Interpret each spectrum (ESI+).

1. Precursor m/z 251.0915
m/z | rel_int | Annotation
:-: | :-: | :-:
83.0492 | 406 | C5H7O+
111.0806 | 199 | C7H11O+
139.0392 | 925 | C7H7O3+
139.0754 | 338 | C8H11O2+
145.1012 | 377 | C11H13+
147.0299 | 184 | C5H7O5+
173.0963 | 340 | C12H13O+ loss of CH2O4
177.1275 | 195 | 
190.0988 | 184 | 
191.0706 | 208 | C11H11O3+ loss of C2H4O2
191.1069 | 198 | 
205.0863 | 284 | C12H13O3+ loss of CH2O2
205.1224 | 768 | 
208.1093 | 226 | 
233.0812 | 4487 | C13H13O4+ loss of H2O
233.1161 | 968 | 
234.0845 | 320 | 
251.0918 | 9999 | precursor
Call: Likely Citrinin, CC1=C2C(=COC(C)C2C)C(=O)C(C(=O)O)=C1O (C13H14O5, [M+H]+). Retention time: 4.7 min.
Possible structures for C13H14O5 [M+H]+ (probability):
Citrinin, CC1=C2C(=COC(C)C2C)C(=O)C(C(=O)O)=C1O: 0.78
COc1cc(=O)oc(C=CC(C)=CC(=O)O)c1C (in silico): 0.03
other: 0.19

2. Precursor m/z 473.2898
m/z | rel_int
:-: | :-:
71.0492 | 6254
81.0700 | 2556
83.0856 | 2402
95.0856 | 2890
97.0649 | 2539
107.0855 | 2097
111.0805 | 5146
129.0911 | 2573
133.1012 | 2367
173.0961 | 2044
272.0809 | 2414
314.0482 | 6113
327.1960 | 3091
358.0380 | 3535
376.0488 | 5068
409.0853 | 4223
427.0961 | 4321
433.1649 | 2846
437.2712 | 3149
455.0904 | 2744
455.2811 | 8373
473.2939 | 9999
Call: Low-mass fragments fit 133.1012 C10H13+, 129.0911 C7H13O2+, 111.0805 C7H11O+, 107.0855 C8H11+, 97.0649 C6H9O+, 95.0856 C7H11+, 83.0856 C6H11+, 81.0700 C6H9+, 71.0492 C4H7O+. Retention time: 4.7 min.

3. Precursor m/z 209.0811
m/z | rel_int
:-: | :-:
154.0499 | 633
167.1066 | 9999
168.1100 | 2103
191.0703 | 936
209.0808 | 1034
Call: Best ion formula, uncertain: C11H13O4+. Some main peaks are unassigned, so the spectrum may be mixed. Retention time: 4.8 min.

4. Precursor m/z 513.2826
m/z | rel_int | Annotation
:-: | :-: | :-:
70.0653 | 117 | 
131.0493 | 159 | C9H7O+
190.0862 | 117 | 
213.1481 | 157 | C12H21O3+
261.1022 | 195 | 
275.1177 | 445 | 
317.1361 | 211 | C16H22NaO5+
387.2142 | 2756 | C21H32NaO5+
388.2180 | 345 | 
465.2748 | 347 | 
466.2785 | 222 | 
495.2039 | 212 | 
495.2708 | 125 | C28H40NaO6+ loss of H2O
513.2827 | 9999 | precursor
Call: Ion C28H42NaO7+, likely [M+Na]+ of C28H42O7; structure open. This scan alone may not settle the call. Retention time: 4.8 min.

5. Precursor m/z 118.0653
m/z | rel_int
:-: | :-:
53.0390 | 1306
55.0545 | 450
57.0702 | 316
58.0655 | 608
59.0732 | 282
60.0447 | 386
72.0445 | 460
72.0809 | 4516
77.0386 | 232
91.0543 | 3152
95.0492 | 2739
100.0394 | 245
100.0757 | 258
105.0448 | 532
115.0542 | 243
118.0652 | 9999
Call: Best ion formula, uncertain: C8H8N+. Retention time: 4.8 min.

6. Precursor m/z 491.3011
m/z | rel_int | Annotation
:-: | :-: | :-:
71.0493 | 7695 | C4H7O+
71.0857 | 1175 | C5H11+
81.0700 | 1944 | C6H9+
83.0856 | 4277 | C6H11+
95.0856 | 1220 | C7H11+
107.0856 | 912 | C8H11+
111.0805 | 2646 | C7H11O+
127.0755 | 2407 | C7H11O2+
129.0910 | 2817 | C7H13O2+
165.1275 | 910 | C11H17O+
189.0911 | 2245 | C12H13O2+
191.1071 | 1055 | C12H15O2+
217.1228 | 1323 | C14H17O2+
219.1380 | 1920 | C14H19O2+
329.2114 | 1468 | C21H29O3+
347.2217 | 9999 | C21H31O4+
348.2244 | 1091 | 
365.2403 | 1169 | 
393.0687 | 1592 | 
394.0711 | 3557 | 
450.1341 | 3161 | 
491.3011 | 1534 | precursor
Call: Best ion formula, uncertain: C28H43O7+. Retention time: 4.8 min.

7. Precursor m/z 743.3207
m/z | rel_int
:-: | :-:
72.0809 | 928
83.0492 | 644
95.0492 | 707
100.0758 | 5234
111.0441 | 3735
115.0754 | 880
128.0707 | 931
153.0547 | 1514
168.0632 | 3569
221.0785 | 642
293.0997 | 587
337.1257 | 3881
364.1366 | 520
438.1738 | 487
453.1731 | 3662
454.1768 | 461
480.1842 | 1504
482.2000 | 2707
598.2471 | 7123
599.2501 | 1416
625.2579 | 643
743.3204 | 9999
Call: Low-mass fragments fit 153.0547 C8H9O3+, 128.0707 C6H10NO2+, 115.0754 C6H11O2+, 111.0441 C6H7O2+, 100.0758 C5H10NO+, 95.0492 C6H7O+, 83.0492 C5H7O+, 72.0809 C4H10N+. Retention time: 4.8 min.

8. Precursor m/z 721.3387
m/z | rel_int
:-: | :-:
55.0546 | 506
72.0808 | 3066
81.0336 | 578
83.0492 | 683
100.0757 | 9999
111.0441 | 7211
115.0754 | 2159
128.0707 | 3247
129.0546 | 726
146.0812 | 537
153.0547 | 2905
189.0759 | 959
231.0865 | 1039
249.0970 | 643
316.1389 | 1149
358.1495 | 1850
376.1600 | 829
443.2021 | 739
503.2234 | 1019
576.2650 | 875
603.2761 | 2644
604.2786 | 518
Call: Formula candidates: C32H53N2O16+ (100% of fragment height). Low-mass fragments fit 153.0547 C8H9O3+, 146.0812 C6H12NO3+, 129.0546 C6H9O3+, 128.0707 C6H10NO2+, 115.0754 C6H11O2+, 111.0441 C6H7O2+, 100.0757 C5H10NO+, 83.0492 C5H7O+, 81.0336 C5H5O+, 72.0808 C4H10N+, 55.0546 C4H7+. Retention time: 4.8 min.

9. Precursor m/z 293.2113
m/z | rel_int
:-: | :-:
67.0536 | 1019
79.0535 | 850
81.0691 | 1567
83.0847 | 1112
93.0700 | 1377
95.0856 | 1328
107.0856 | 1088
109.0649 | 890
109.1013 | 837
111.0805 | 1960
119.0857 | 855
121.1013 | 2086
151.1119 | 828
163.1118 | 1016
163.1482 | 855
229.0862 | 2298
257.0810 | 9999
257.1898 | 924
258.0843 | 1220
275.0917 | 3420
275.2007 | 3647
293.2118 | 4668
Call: Composition C18H29O3+; not identified further. Retention time: 4.9 min.

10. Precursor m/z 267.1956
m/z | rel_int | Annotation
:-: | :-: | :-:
57.0702 | 1197 | C4H9+
59.0494 | 4563 | C3H7O+
71.0857 | 2680 | C5H11+
81.0700 | 1752 | C6H9+
93.0699 | 1460 | C7H9+
95.0856 | 1682 | C7H11+
99.0805 | 3806 | C6H11O+
107.0856 | 1489 | C8H11+
117.0699 | 2049 | C9H9+
119.0856 | 1618 | C9H11+
123.0805 | 1410 | C8H11O+
133.1013 | 2885 | C10H13+
135.0806 | 2619 | C9H11O+
136.0619 | 2693 | 
139.0391 | 2152 | C7H7O3+
189.1638 | 2124 | C14H21+ loss of C2H6O3
203.1795 | 2386 | C15H23+ loss of CH2O2 + H2O
231.1745 | 5844 | C16H23O+ loss of 2 H2O
234.1490 | 8173 | 
235.1526 | 2018 | 
249.1852 | 9999 | C16H25O2+ loss of H2O
250.1888 | 1192 | 
Call: Ion C16H27O3+, likely [M+H]+ of C16H26O3; structure open. Retention time: 4.9 min.

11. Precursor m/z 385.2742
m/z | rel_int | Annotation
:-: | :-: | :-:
81.0718 | 1020 | 
93.0719 | 1149 | 
95.0876 | 1837 | 
107.0876 | 1949 | 
109.1034 | 1288 | 
119.0877 | 1185 | 
121.1034 | 1472 | 
133.1035 | 1093 | 
135.1192 | 1959 | 
147.1191 | 1556 | 
149.1349 | 1094 | 
163.1482 | 1068 | C12H19+
185.1326 | 1283 | C14H17+
201.1639 | 1293 | C15H21+
213.1276 | 1242 | C15H17O+
215.1796 | 1503 | C16H23+
231.1380 | 1976 | C15H19O2+
337.2526 | 1058 | C24H33O+ loss of CH4O2
349.2529 | 2536 | C25H33O+ loss of 2 H2O
367.2632 | 6269 | C25H35O2+ loss of H2O
368.2661 | 1273 | 
385.2737 | 9999 | precursor
Call: Composition C25H37O3+; not identified further. This scan alone may not settle the call. Retention time: 4.9 min.

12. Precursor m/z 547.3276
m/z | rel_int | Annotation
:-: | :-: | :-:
81.0700 | 1820 | C6H9+
85.0285 | 1242 | C4H5O2+
93.0700 | 991 | C7H9+
95.0856 | 2334 | C7H11+
107.0856 | 1589 | C8H11+
109.1014 | 1406 | C8H13+
119.0857 | 1045 | C9H11+
121.1013 | 1252 | 
123.1169 | 966 | C9H15+
133.1012 | 970 | C10H13+
135.1169 | 1608 | C10H15+
136.0620 | 1948 | 
147.1169 | 1219 | C11H15+
149.1326 | 973 | C11H17+
201.1640 | 1128 | C15H21+
231.1381 | 928 | C15H19O2+
333.1735 | 1788 | 
349.2531 | 1549 | C25H33O+
351.1844 | 2048 | 
367.2630 | 4296 | C25H35O2+
385.2738 | 9999 | C25H37O3+
386.2772 | 1237 | 
Call: Ion C31H47O8+, likely [M+H]+ of C31H46O8; structure open. Retention time: 4.9 min.

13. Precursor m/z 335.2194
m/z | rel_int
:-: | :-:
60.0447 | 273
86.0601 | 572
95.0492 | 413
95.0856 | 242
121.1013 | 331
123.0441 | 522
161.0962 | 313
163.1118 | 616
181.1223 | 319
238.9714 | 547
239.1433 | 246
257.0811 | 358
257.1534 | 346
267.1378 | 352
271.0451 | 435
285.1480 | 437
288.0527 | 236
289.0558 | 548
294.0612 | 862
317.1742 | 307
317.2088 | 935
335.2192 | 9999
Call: Ion C18H32NaO4+, likely [M+Na]+ of C18H32O4; structure open. Retention time: 4.9 min.

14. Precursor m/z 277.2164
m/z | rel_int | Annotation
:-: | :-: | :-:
67.0544 | 1571 | C5H7+
79.0543 | 1174 | C6H7+
81.0699 | 2063 | C6H9+
93.0699 | 2378 | C7H9+
95.0856 | 2430 | C7H11+
97.1013 | 972 | C7H13+
107.0856 | 2314 | C8H11+
109.1012 | 2364 | C8H13+
119.0855 | 923 | C9H11+
121.1012 | 2759 | 
133.1013 | 1103 | C10H13+
135.1169 | 2966 | C10H15+
140.0343 | 3257 | 
147.1170 | 1139 | C11H15+
149.1326 | 3093 | C11H17+
154.0499 | 1127 | 
161.1325 | 822 | C12H17+
163.1482 | 850 | C12H19+
187.1482 | 810 | C14H19+ loss of C4H10O2
208.0969 | 825 | 
259.2056 | 1043 | C18H27O+ loss of H2O
277.2162 | 9999 | precursor
Call: Composition C18H29O2+; not identified further. Retention time: 5.0 min.

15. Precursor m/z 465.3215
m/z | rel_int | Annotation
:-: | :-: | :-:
67.0545 | 546 | C5H7+
85.0649 | 2418 | C5H9O+
95.0856 | 557 | C7H11+
113.0598 | 2079 | C6H9O2+
143.1068 | 715 | C8H15O2+
251.1797 | 2968 | C19H23+
268.1779 | 756 | 
269.1903 | 9999 | 
270.1937 | 1328 | 
281.2265 | 763 | 
286.1891 | 660 | 
287.2005 | 2279 | C19H27O2+
299.2365 | 598 | C21H31O+
305.2112 | 3308 | C19H29O3+
389.2689 | 773 | C24H37O4+ loss of C3H8O2
393.2786 | 1011 | C27H37O2+ loss of H8O4
411.2891 | 1797 | C27H39O3+ loss of 3 H2O
429.3009 | 1350 | C27H41O4+ loss of 2 H2O
446.2989 | 637 | 
447.3105 | 3449 | C27H43O5+ loss of H2O
448.3131 | 649 | 
465.3223 | 4497 | precursor
Call: Ion C27H45O6+, likely [M+H]+ of C27H44O6; structure open. Retention time: 5.0 min.

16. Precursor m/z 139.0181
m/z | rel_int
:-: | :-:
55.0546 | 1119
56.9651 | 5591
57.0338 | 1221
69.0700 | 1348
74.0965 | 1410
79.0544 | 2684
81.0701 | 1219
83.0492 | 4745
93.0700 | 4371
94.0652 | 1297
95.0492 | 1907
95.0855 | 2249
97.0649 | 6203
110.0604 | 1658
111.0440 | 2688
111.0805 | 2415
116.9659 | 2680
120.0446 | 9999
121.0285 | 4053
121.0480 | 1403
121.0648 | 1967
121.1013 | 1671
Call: Likely calcium adduct ion: CaC4H7N2O+. This scan alone may not settle the call. Retention time: 5.0 min.

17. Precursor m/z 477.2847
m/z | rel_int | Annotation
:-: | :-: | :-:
67.0544 | 1474 | C5H7+
85.0648 | 5888 | C5H9O+
95.0855 | 1407 | C7H11+
113.0598 | 5273 | C6H9O2+
123.0807 | 1952 | C8H11O+
135.0810 | 1492 | C9H11O+
135.1168 | 1597 | C10H15+
207.1017 | 2403 | C12H15O3+
263.1432 | 2978 | 
281.1537 | 9994 | 
282.1577 | 1398 | 
293.1892 | 1550 | 
299.1642 | 3498 | C19H23O3+
311.2007 | 9999 | C21H27O2+
312.2029 | 1639 | 
392.0663 | 1316 | 
401.2327 | 1662 | C24H33O5+ loss of C3H8O2
405.2422 | 1883 | C27H33O3+ loss of H8O4
423.2515 | 3830 | 
441.2598 | 2502 | 
459.2731 | 5278 | C27H39O6+ loss of H2O
477.2825 | 6967 | precursor
Call: Ion C27H41O7+, likely [M+H]+ of C27H40O7; structure open. Retention time: 5.0 min.

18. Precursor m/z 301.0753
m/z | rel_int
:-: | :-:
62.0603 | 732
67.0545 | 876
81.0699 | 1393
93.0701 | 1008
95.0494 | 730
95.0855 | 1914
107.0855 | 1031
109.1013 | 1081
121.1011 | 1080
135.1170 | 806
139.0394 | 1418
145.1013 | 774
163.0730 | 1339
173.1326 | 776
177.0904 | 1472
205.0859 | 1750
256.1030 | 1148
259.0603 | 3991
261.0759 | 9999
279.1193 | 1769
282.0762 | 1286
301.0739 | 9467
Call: Best ion formula, uncertain: C18H15NaOP+. This ion alone may not settle the call. Some main peaks are unassigned, so the spectrum may be mixed. Retention time: 5.0 min.

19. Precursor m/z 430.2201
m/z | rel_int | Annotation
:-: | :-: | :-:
131.0857 | 1078 | C10H11+
133.0286 | 829 | C8H5O2+
145.1013 | 555 | C11H13+
160.0970 | 449 | C7H14NO3+
161.1328 | 493 | C12H17+
170.1177 | 1254 | C9H16NO2+
182.0789 | 6713 | C7H13NNaO3+
182.1172 | 1055 | C10H16NO2+
214.1075 | 4440 | C10H16NO4+
231.1382 | 1653 | C15H19O2+
251.1794 | 687 | C19H23+
253.1950 | 449 | C19H25+
269.1902 | 679 | C19H25O+
271.1305 | 1039 | C15H20NaO3+
271.2060 | 934 | C19H27O+
340.2270 | 530 | 
358.2379 | 512 | 
394.2747 | 849 | 
411.2897 | 528 | 
412.2852 | 3903 | 
413.2910 | 633 | 
430.2202 | 9999 | precursor
Call: Tentatively Berkedrimane B, CC(=O)NC(C(=O)OC1CCC(C)(C)C2CC=C3C(=O)OCC3(O)C12C)C(C)C or a related isomer (C22H33NO6, [M+Na]+). Retention time: 5.0 min.
Possible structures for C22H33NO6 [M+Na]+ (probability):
Berkedrimane B, CC(=O)NC(C(=O)OC1CCC(C)(C)C2CC=C3C(=O)OCC3(O)C12C)C(C)C: 0.20
Minioluteumide E, CC(=O)NC(C(=O)OC1CC2C(C)(C)CCC(O)C2(C)C2=C1C(=O)OC2)C(C)C: 0.04
Minioluteumide D, CC(=O)NC(C(=O)OC1CCC(C)(C)C2CC(O)C3=C(COC3=O)C12C)C(C)C: 0.03
other: 0.73

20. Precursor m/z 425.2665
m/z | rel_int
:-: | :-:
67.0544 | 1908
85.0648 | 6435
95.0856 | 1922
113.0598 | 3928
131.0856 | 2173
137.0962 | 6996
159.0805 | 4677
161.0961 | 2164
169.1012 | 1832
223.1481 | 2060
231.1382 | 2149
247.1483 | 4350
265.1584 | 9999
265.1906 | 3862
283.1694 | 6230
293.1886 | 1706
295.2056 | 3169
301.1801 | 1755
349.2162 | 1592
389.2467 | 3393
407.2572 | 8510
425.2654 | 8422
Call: Formula candidates: C25H38NaO4+ (76% of fragment height). Precursor loses H2O to 407.2572, 2 H2O to 389.2467. Low-mass fragments fit 169.1012 C13H13+, 137.0962 C9H13O+, 131.0856 C10H11+, 113.0598 C6H9O2+, 95.0856 C7H11+, 85.0648 C5H9O+, 67.0544 C5H7+. Retention time: 5.0 min.

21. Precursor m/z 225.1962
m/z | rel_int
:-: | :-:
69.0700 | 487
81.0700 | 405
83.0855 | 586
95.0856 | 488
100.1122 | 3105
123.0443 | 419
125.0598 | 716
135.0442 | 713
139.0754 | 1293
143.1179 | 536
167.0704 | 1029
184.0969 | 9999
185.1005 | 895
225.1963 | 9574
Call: Best ion formula, uncertain: C13H25N2O+. Retention time: 5.0 min.

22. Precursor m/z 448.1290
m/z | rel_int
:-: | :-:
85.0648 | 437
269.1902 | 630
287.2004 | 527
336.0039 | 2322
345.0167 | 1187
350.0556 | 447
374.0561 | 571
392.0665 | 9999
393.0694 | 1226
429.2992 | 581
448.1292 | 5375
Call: Reads as metal adduct ion. Retention time: 5.0 min.

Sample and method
Organism or sample type: Alternaria
Acquired on: Q Exactive
This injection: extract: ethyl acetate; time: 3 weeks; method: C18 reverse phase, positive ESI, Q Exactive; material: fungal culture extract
Project: Chemical and Genetic Fungal Diversity
Repository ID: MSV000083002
